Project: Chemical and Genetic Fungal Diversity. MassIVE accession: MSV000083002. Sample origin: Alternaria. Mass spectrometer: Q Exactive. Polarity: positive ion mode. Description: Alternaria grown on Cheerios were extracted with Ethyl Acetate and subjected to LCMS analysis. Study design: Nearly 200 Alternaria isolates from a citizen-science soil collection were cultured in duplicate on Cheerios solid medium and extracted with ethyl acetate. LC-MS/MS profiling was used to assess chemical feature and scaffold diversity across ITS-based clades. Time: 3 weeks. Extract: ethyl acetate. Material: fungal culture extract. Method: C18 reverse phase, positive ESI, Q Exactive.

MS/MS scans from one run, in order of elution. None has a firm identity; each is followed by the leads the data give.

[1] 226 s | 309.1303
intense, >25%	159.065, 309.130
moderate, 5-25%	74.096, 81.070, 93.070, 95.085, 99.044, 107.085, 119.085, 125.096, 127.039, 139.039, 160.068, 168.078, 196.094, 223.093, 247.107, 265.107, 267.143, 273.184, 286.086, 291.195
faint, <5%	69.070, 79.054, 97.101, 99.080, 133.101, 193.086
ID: Ion formula probably C14H22NaO6+. Another ion of the same compound would help confirm this. (p = 0.69).
Assigned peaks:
- m/z 309.130 C14H22NaO6+ precursor
- m/z 223.093 C10H16NaO4+
- m/z 193.086 C11H13O3+
- m/z 159.065 C7H11O4+
- m/z 139.039 C7H7O3+
- m/z 133.101 C10H13+
- m/z 127.039 C6H7O3+
- m/z 125.096 C8H13O+
- m/z 119.085 C9H11+
- m/z 107.085 C8H11+
- m/z 99.080 C6H11O+
- m/z 99.044 C5H7O2+
- m/z 97.101 C7H13+
- m/z 95.085 C7H11+
- m/z 93.070 C7H9+
- m/z 81.070 C6H9+
- m/z 79.054 C6H7+
- m/z 69.070 C5H9+

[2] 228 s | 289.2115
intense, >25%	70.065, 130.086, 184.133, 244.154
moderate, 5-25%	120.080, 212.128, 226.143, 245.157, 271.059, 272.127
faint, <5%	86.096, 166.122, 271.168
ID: Ion formula probably C14H29N2O4+. (p = 0.59).
Assigned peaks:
- m/z 244.154 C12H22NO4+
- m/z 226.143 C12H20NO3+
- m/z 212.128 C11H18NO3+
- m/z 184.133 C10H18NO2+
- m/z 130.086 C6H12NO2+
- m/z 120.080 C8H10N+
- m/z 86.096 C5H12N+
- m/z 70.065 C4H8N+

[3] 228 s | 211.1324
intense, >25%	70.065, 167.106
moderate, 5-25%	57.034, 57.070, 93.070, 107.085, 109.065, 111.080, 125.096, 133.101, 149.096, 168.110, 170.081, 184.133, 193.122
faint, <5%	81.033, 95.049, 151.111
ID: Small ions: 149.096 C10H13O+, 133.101 C10H13+, 125.096 C8H13O+, 111.080 C7H11O+, 109.065 C7H9O+, 107.085 C8H11+, 93.070 C7H9+, 57.070 C4H9+, 57.034 C3H5O+. No confident formula. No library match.

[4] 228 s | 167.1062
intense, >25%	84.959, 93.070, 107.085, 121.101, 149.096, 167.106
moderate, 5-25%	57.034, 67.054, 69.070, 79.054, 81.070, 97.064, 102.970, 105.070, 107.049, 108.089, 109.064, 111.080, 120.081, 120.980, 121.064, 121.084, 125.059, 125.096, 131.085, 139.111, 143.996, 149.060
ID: Mass differences fit H2O to 149.096, C2H2O to 125.096, CH2O2 to 121.101, C2H4O2 to 107.085. Small ions: 149.096 C10H13O+, 139.111 C9H15O+, 125.096 C8H13O+, 125.059 C7H9O2+, 121.101 C9H13+, 121.064 C8H9O+, 120.081 C8H10N+, 111.080 C7H11O+, 109.064 C7H9O+, 107.085 C8H11+, 107.049 C7H7O+, 105.070 C8H9+, 97.064 C6H9O+, 93.070 C7H9+, 81.070 C6H9+, 79.054 C6H7+, 69.070 C5H9+, 67.054 C5H7+, 57.034 C3H5O+. No confident formula. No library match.

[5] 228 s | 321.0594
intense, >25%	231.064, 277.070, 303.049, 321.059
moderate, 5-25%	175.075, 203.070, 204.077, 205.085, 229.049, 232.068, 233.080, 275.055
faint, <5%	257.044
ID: Tentatively alternarian acid, COc1cc(O)c(C(=O)O)c(-c2c(C)cc(C(=O)O)oc2=O)c1 or a related isomer (C15H12O8, [M+H]+). (p = 0.55).
Candidates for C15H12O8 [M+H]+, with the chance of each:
- 0.10 alternarian acid, COc1cc(O)c(C(=O)O)c(-c2c(C)cc(C(=O)O)oc2=O)c1
- 0.05 Alternatain B, COc1cc(O)c(C(=O)O)c(-c2cc(=O)oc(C(=O)O)c2C)c1
- 0.85 other
Assigned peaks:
- m/z 321.059 C15H13O8+ precursor
- m/z 303.049 C15H11O7+
- m/z 277.070 C14H13O6+
- m/z 275.055 C14H11O6+
- m/z 257.044 C14H9O5+
- m/z 233.080 C13H13O4+
- m/z 231.064 C13H11O4+
- m/z 229.049 C13H9O4+
- m/z 205.085 C12H13O3+
- m/z 203.070 C12H11O3+
- m/z 175.075 C11H11O2+

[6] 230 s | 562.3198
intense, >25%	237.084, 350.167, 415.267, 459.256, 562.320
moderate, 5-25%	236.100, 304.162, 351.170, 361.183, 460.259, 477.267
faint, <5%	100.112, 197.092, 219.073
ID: Likely formula C26H45N5O7 ([M+Na]+, ion C26H45N5NaO7+). (p = 0.81).
Assigned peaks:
- m/z 562.320 C26H45N5NaO7+ precursor
- m/z 477.267 C22H38N4NaO6+
- m/z 459.256 C22H36N4NaO5+
- m/z 361.183 C16H26N4NaO4+
- m/z 304.162 C14H23N3NaO3+
- m/z 237.084 C9H14N2NaO4+
- m/z 236.100 C9H15N3NaO3+
- m/z 219.073 C9H12N2NaO3+
- m/z 197.092 C9H13N2O3+
- m/z 100.112 C6H14N+

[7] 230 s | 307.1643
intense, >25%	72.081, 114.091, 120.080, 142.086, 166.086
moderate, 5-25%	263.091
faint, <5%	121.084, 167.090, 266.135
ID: Tentatively Acetyl-valyl-phenylalanine, CC(=O)NC(C(=O)NC(Cc1ccccc1)C(=O)O)C(C)C or a related isomer (C16H22N2O4, [M+H]+). Likely class: Carboxylic acids and derivatives. (p = 0.55).
Candidates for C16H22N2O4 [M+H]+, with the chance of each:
- 0.55 Acetyl-valyl-phenylalanine, CC(=O)NC(C(=O)NC(Cc1ccccc1)C(=O)O)C(C)C
- 0.45 other
Assigned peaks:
- m/z 166.086 C9H12NO2+
- m/z 142.086 C7H12NO2+
- m/z 120.080 C8H10N+
- m/z 114.091 C6H12NO+
- m/z 72.081 C4H10N+

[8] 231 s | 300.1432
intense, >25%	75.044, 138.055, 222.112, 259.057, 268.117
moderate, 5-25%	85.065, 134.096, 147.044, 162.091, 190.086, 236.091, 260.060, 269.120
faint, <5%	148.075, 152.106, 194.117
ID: Likely formula C14H21NO6 ([M+H]+, ion C14H22NO6+). (p = 0.89).
Assigned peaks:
- m/z 268.117 C13H18NO5+
- m/z 236.091 C12H14NO4+
- m/z 222.112 C12H16NO3+
- m/z 194.117 C11H16NO2+
- m/z 190.086 C11H12NO2+
- m/z 162.091 C10H12NO+
- m/z 152.106 C9H14NO+
- m/z 148.075 C9H10NO+
- m/z 147.044 C9H7O2+
- m/z 138.055 C7H8NO2+
- m/z 134.096 C9H12N+
- m/z 85.065 C5H9O+
- m/z 75.044 C3H7O2+

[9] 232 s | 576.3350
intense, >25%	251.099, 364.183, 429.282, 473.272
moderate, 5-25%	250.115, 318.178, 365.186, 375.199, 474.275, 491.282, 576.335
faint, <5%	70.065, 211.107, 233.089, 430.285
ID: Likely formula C27H47N5O7 ([M+Na]+, ion C27H47N5NaO7+). (p = 0.81).
Assigned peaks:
- m/z 576.335 C27H47N5NaO7+ precursor
- m/z 491.282 C23H40N4NaO6+
- m/z 473.272 C23H38N4NaO5+
- m/z 375.199 C17H28N4NaO4+
- m/z 318.178 C15H25N3NaO3+
- m/z 251.099 C10H16N2NaO4+
- m/z 250.115 C10H17N3NaO3+
- m/z 233.089 C10H14N2NaO3+
- m/z 211.107 C10H15N2O3+
- m/z 70.065 C4H8N+

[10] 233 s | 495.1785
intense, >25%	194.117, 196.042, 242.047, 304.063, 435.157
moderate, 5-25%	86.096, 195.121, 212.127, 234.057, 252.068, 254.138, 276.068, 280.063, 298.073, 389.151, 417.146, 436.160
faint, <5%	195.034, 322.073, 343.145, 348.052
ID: Mass differences fit C2H4O2 to 435.157. Candidate ion formulas, none certain: C23H31N2O8S+ (94% of fragment height). Under C23H31N2O8S+: fragments: 435.157 C21H27N2O6S+, 417.146 C21H25N2O5S+, 389.151 C20H25N2O4S+, 348.052 C16H14NO6S+, 343.145 C19H23N2O2S+, 322.073 C15H16NO5S+, 304.063 C15H14NO4S+, 298.073 C13H16NO5S+, 280.063 C13H14NO4S+, 276.068 C14H14NO3S+, 254.138 C13H20NO4+, 252.068 C12H14NO3S+, 242.047 C10H12NO4S+, 234.057 C12H12NO2S+, 212.127 C11H18NO3+, 196.042 C9H10NO2S+, 194.117 C11H16NO2+, 86.096 C5H12N+. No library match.

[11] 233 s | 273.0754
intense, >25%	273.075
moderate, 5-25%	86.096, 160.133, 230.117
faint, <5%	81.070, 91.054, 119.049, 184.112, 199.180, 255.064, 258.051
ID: Small ions: 86.096 C5H12N+. No confident formula. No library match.

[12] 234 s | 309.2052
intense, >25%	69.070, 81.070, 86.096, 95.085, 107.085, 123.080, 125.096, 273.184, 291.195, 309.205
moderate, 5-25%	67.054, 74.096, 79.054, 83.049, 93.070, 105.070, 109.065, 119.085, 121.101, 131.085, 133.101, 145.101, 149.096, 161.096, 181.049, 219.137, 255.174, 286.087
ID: Mass differences fit H2O to 291.195, 2 H2O to 273.184, 3 H2O to 255.174. Small ions: 149.096 C10H13O+, 145.101 C11H13+, 133.101 C10H13+, 131.085 C10H11+, 125.096 C8H13O+, 123.080 C8H11O+, 121.101 C9H13+, 119.085 C9H11+, 109.065 C7H9O+, 107.085 C8H11+, 105.070 C8H9+, 95.085 C7H11+, 93.070 C7H9+, 86.096 C5H12N+, 83.049 C5H7O+, 81.070 C6H9+, 79.054 C6H7+, 74.096 C4H12N+, 69.070 C5H9+, 67.054 C5H7+. No confident formula. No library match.

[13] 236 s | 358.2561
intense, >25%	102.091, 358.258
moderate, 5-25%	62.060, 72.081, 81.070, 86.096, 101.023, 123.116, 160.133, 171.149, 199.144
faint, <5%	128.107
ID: Ion formula probably C19H36NO5+. (p = 0.61).
Candidates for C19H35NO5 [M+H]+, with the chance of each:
- 0.12 CCCCOC(=O)CCC(=O)OC1CC(C)(C)N(CCO)C(C)(C)C1 (in silico)
- 0.88 other
Assigned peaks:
- m/z 358.258 C19H36NO5+ precursor
- m/z 160.133 C8H18NO2+
- m/z 128.107 C7H14NO+
- m/z 123.116 C9H15+
- m/z 102.091 C5H12NO+
- m/z 101.023 C4H5O3+
- m/z 86.096 C5H12N+
- m/z 81.070 C6H9+
- m/z 72.081 C4H10N+
- m/z 62.060 C2H8NO+

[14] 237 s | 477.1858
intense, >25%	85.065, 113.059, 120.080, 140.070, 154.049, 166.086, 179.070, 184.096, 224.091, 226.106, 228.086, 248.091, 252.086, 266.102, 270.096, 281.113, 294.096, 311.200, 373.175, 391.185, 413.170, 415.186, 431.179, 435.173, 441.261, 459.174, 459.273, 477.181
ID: Mass differences fit CH2O2 + H2O to 413.170, C3H2O3 to 391.185. Candidate ion formulas, none certain: C23H29N2O9+ (91% of fragment height). If right, neutral C23H28N2O9, [M+H]+. Under C23H29N2O9+: assigned ions: 459.174 C23H27N2O8+, 431.179 C22H27N2O7+, 415.186 C22H27N2O6+, 413.170 C22H25N2O6+, 391.185 C20H27N2O6+, 373.175 C20H25N2O5+, 311.200 C21H27O2+, 294.096 C14H16NO6+, 281.113 C13H17N2O5+, 270.096 C12H16NO6+, 266.102 C13H16NO5+, 252.086 C12H14NO5+, 248.091 C13H14NO4+, 228.086 C10H14NO5+, 226.106 C11H16NO4+, 224.091 C11H14NO4+, 184.096 C9H14NO3+, 179.070 C10H11O3+, 166.086 C9H12NO2+, 154.049 C7H8NO3+, 140.070 C7H10NO2+, 120.080 C8H10N+, 113.059 C6H9O2+, 85.065 C5H9O+. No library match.

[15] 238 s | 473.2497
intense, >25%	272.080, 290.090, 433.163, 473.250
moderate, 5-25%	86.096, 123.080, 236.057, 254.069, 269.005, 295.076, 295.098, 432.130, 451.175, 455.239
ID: Ion formula probably C25H38NaO7+. A better scan would help confirm this. Much of the strong signal is not assigned to this ion.

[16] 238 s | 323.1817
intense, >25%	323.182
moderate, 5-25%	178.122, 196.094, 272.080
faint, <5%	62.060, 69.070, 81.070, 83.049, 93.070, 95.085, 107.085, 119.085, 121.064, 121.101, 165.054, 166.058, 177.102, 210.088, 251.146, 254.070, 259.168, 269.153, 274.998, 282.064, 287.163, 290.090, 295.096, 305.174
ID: Small ions: 121.101 C9H13+, 121.064 C8H9O+, 119.085 C9H11+, 107.085 C8H11+, 95.085 C7H11+, 93.070 C7H9+, 83.049 C5H7O+, 81.070 C6H9+, 69.070 C5H9+, 62.060 C2H8NO+. No confident formula. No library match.

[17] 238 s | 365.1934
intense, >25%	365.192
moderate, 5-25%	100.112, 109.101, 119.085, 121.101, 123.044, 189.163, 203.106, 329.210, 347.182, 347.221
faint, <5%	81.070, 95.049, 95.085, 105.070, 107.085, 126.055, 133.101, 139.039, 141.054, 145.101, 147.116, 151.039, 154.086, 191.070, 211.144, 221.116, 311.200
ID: Likely formula C18H30O6 ([M+Na]+, ion C18H30NaO6+). (p = 0.91).
Assigned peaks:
- m/z 365.192 C18H30NaO6+ precursor
- m/z 347.182 C18H28NaO5+
- m/z 221.116 C13H17O3+
- m/z 191.070 C11H11O3+
- m/z 189.163 C14H21+
- m/z 151.039 C8H7O3+
- m/z 147.116 C11H15+
- m/z 145.101 C11H13+
- m/z 141.054 C7H9O3+
- m/z 139.039 C7H7O3+
- m/z 133.101 C10H13+
- m/z 123.044 C7H7O2+
- m/z 121.101 C9H13+
- m/z 119.085 C9H11+
- m/z 109.101 C8H13+
- m/z 107.085 C8H11+
- m/z 105.070 C8H9+
- m/z 95.085 C7H11+
- m/z 95.049 C6H7O+
- m/z 81.070 C6H9+

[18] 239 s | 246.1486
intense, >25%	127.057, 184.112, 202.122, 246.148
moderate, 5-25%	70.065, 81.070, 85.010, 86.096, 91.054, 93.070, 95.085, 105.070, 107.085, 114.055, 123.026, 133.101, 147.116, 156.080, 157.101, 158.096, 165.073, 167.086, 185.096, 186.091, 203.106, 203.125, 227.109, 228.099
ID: Small ions: 158.096 C11H12N+, 157.101 C12H13+, 156.080 C11H10N+, 147.116 C11H15+, 133.101 C10H13+, 114.055 C5H8NO2+, 107.085 C8H11+, 105.070 C8H9+, 95.085 C7H11+, 93.070 C7H9+, 91.054 C7H7+, 86.096 C5H12N+, 81.070 C6H9+, 70.065 C4H8N+. No confident formula. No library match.

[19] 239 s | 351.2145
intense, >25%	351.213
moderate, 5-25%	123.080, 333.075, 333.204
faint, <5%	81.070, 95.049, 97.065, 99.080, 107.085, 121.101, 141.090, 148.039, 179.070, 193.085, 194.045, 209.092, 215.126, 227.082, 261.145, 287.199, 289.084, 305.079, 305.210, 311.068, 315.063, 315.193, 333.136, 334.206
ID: Ion formula probably C18H32NaO5+. A better scan would help confirm this.
